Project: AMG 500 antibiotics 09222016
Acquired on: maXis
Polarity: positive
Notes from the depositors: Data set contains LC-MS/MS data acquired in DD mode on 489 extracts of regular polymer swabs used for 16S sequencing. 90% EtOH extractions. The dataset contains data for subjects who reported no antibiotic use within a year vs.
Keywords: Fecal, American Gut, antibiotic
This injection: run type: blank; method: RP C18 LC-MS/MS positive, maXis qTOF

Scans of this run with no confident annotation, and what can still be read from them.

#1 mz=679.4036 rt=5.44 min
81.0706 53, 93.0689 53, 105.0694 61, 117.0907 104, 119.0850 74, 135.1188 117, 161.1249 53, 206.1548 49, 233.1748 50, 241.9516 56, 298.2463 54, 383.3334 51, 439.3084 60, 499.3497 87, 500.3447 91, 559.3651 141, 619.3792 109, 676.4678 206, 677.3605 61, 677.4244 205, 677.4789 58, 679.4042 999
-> Ion formula probably C37H59O11+. A better scan would help confirm this.

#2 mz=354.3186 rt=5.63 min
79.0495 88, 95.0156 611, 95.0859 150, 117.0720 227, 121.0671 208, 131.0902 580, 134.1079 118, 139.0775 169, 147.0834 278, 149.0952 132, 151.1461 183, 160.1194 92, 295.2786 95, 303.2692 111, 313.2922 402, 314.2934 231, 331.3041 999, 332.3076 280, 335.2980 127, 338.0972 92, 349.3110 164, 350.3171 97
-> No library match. No confident formula. Fragments with one fitting formula: 95.0859 C7H11+.

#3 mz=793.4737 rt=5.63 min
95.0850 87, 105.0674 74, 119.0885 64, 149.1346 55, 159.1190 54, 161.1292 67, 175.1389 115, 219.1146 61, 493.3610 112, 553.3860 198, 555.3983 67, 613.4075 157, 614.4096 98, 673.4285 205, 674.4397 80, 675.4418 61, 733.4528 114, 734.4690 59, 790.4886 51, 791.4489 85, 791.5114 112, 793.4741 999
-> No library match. No confident formula. Neutral losses: C2H4O2 to 733.4528, C6H12O6 to 613.4075. Fragments with one fitting formula: 95.0850 C7H11+.

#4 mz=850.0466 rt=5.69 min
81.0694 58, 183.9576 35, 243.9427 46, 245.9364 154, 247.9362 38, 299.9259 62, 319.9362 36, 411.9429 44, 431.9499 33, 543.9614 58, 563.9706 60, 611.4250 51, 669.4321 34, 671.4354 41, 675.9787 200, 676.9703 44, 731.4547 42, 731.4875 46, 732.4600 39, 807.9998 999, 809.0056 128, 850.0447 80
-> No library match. No confident formula. Neutral losses: C3H6 to 807.9998. Fragments with one fitting formula: 81.0694 C6H9+.

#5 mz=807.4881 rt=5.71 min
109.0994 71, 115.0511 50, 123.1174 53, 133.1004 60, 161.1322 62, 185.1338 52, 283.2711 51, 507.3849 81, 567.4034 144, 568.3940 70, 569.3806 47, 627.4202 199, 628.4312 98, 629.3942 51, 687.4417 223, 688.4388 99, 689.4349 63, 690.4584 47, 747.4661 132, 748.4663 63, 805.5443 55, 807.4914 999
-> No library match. No confident formula. Neutral losses: C2H4O2 to 747.4661. Fragments with one fitting formula: 161.1322 C12H17+, 133.1004 C10H13+, 123.1174 C9H15+.

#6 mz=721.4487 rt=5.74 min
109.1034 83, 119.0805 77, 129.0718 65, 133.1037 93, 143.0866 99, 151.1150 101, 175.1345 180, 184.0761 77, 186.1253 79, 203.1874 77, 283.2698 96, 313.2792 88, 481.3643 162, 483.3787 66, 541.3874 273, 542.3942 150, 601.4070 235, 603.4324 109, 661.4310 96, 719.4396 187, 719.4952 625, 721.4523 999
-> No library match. No confident formula. Neutral losses: C6H12O6 to 541.3874. Fragments with one fitting formula: 119.0805 C4H11N2O2+.

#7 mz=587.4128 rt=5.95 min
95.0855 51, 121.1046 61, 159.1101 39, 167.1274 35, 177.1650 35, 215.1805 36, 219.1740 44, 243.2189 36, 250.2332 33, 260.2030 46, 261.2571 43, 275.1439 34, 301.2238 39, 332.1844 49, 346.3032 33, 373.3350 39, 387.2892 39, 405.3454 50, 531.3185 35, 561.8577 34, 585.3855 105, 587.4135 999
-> Ion formula C30H60NaO9+; adduct and structure open. This ion alone may not settle the call.

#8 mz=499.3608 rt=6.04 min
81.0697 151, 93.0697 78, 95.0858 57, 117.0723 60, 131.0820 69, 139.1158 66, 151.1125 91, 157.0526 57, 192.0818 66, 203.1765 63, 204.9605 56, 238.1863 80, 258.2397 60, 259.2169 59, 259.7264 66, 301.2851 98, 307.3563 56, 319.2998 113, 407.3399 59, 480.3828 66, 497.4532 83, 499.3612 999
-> Ion formula probably C26H52NaO7+. This ion alone may not settle the call.

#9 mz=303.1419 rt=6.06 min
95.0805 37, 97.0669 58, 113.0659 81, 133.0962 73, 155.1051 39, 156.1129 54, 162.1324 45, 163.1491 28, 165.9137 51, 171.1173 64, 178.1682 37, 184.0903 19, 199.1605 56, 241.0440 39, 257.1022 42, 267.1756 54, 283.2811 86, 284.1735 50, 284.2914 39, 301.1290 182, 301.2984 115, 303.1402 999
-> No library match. No confident formula. Fragments with one fitting formula: 171.1173 C13H15+, 163.1491 C12H19+, 133.0962 C5H13N2O2+.

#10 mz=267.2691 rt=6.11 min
81.0685 242, 83.0856 465 C6H11+, 85.0634 120, 87.0456 73, 95.0851 871 C7H11+, 97.1005 264 C7H13+, 98.9829 84, 109.1000 999, 111.1163 194 C8H15+, 113.0964 89 C7H13O+, 123.1167 218 C9H15+, 137.1314 194 C10H17+, 138.1349 103, 139.0806 71, 151.1138 73, 153.1625 156, 175.0896 66, 179.1792 87 C13H23+ loss of C5H12O, 226.2543 76, 249.2516 163, 250.2652 70, 267.2697 447 precursor
-> Ion formula C18H35O+; adduct and structure open.

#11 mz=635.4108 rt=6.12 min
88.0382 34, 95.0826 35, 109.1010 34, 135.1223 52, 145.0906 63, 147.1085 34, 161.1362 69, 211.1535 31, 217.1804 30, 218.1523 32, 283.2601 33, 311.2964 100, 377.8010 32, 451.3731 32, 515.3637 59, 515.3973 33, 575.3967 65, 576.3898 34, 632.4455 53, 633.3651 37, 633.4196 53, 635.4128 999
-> Ion formula probably C36H59O9+. A better scan would help confirm this.

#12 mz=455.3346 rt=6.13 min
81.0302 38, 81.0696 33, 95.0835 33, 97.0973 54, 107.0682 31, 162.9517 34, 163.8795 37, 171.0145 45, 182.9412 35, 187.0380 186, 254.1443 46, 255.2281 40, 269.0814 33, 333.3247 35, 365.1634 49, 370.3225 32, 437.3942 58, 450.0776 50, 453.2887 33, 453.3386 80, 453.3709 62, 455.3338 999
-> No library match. No confident formula. Fragments with one fitting formula: 81.0696 C6H9+.

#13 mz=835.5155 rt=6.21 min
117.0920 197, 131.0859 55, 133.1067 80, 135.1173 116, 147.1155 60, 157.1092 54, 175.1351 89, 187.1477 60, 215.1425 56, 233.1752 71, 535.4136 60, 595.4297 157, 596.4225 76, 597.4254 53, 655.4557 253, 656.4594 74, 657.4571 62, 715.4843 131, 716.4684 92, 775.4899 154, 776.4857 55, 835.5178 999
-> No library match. No confident formula. Neutral losses: C2H4O2 to 775.4899. Fragments with one fitting formula: 135.1173 C10H15+, 131.0859 C10H11+.

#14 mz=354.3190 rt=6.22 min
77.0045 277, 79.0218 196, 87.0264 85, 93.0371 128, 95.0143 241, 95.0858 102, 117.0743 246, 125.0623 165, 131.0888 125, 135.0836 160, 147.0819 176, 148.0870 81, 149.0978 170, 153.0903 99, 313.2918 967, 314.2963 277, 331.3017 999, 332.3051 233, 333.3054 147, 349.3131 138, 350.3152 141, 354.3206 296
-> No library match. No confident formula. Fragments with one fitting formula: 95.0858 C7H11+.

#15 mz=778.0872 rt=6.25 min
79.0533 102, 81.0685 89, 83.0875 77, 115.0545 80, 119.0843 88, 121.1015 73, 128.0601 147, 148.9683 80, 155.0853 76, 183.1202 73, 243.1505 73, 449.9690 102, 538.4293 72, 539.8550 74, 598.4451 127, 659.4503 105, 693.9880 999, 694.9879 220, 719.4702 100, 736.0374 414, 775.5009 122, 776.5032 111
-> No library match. No confident formula. Neutral losses: C3H6 to 736.0374. Fragments with one fitting formula: 155.0853 C12H11+, 121.1015 C9H13+, 115.0545 C9H7+.

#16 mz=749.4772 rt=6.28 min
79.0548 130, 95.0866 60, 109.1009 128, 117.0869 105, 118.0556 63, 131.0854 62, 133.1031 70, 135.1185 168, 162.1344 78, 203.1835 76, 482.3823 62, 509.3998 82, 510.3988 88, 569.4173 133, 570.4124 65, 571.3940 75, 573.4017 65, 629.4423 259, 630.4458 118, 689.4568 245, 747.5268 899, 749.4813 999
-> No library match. No confident formula. Neutral losses: C2H4O2 to 689.4568. Fragments with one fitting formula: 131.0854 C10H11+, 109.1009 C8H13+, 79.0548 C6H7+.

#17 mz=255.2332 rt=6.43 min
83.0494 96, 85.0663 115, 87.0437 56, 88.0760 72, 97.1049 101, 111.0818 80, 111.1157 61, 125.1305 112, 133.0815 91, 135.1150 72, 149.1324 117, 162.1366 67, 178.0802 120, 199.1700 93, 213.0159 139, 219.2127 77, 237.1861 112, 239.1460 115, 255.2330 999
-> Ion formula probably C16H31O2+. A better scan would help confirm this.

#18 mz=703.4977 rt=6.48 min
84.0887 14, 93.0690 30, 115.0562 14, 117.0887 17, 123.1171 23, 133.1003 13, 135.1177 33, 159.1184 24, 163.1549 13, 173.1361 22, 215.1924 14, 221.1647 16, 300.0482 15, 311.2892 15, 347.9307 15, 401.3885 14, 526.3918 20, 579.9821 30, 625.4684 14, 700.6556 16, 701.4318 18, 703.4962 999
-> Ion formula probably C36H72NaO11+. This ion alone may not settle the call.

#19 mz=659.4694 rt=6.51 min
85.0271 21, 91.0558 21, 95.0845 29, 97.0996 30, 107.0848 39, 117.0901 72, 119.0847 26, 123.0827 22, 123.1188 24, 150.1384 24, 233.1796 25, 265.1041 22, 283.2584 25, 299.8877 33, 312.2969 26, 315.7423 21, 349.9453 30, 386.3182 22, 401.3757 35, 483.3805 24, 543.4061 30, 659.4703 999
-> Ion formula probably C34H68NaO10+. This ion alone may not settle the call.

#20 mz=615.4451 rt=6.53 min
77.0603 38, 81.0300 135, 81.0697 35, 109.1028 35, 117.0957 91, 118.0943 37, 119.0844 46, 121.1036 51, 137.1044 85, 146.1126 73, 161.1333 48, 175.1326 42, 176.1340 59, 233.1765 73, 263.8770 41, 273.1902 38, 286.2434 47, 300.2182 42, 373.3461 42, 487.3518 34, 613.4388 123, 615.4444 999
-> Ion formula probably C32H64NaO9+. This ion alone may not settle the call.

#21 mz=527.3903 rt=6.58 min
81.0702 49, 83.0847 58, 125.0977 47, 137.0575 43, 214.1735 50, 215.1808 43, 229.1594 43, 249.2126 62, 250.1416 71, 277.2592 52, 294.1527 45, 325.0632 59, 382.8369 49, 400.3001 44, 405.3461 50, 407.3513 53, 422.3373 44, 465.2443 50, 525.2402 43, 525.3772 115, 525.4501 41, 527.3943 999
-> Ion formula probably C28H56NaO7+. This ion alone may not settle the call.

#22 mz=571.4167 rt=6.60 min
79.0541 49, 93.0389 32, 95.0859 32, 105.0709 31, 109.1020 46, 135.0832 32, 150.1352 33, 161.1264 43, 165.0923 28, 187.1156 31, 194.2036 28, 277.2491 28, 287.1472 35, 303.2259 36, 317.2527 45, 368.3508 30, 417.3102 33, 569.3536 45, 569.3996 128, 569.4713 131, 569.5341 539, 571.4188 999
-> Ion formula C30H60NaO8+; adduct and structure open. This ion alone may not settle the call.
